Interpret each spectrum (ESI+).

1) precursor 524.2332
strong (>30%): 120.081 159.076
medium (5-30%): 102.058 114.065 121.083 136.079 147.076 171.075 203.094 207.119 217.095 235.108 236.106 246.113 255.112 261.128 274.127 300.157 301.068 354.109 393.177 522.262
By mass alone: 120.081 C8H10N+, 114.065 C4H8N3O+. Observed at 2.8 min.

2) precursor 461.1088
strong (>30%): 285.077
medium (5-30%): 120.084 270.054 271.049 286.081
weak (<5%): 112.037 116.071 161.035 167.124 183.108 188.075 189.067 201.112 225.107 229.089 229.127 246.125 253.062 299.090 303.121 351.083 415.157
Ion C22H21O11+, likely [M+H]+ of C22H20O11; structure open. Likely class: Flavonoids. Confidence 0.85. Observed at 3.0 min.
Peak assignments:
  285.077: C16H13O5+ (C6H8O6 lost)

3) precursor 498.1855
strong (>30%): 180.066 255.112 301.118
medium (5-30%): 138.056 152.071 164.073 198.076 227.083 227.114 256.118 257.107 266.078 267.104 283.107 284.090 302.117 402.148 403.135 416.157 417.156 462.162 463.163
Candidate ion formulas, none certain: C25H28N3O8+ 0.09. Observed at 3.1 min.

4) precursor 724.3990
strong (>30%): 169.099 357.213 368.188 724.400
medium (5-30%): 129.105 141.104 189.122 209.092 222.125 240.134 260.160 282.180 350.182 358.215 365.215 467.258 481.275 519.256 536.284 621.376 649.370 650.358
Precursor loses C2H5NO2 to 649.370. Observed at 3.5 min.

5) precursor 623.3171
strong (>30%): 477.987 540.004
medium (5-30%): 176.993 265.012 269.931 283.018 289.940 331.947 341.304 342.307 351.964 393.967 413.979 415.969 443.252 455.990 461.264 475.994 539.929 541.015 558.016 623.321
Composition C27H53NaO12P+; not identified further. This scan alone may not settle the call. Observed at 6.8 min.

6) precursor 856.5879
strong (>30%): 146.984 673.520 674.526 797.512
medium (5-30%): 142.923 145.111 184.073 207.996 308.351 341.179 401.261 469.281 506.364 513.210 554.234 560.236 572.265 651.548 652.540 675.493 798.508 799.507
Ion C48H84NNaO8P+, likely [M+Na]+ of C48H84NO8P; structure open. Likely class: Glycerophospholipids. This scan alone may not settle the call. Confidence 0.80. Observed at 7.0 min.
Peak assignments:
  146.984: C4H4O4P+
  560.236: C27H40NNaO8P+
  797.512: C45H75NaO8P+ (C3H9N lost)
  798.508: C44H74NNaO8P+ (C4H10 lost)

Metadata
Source given for the study: animalia
Mass spectrometer: maXis
Preparation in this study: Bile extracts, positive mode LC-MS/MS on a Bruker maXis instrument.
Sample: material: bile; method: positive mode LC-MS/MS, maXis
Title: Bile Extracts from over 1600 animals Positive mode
Keywords: Bile Acids, Animals, Bile Salts
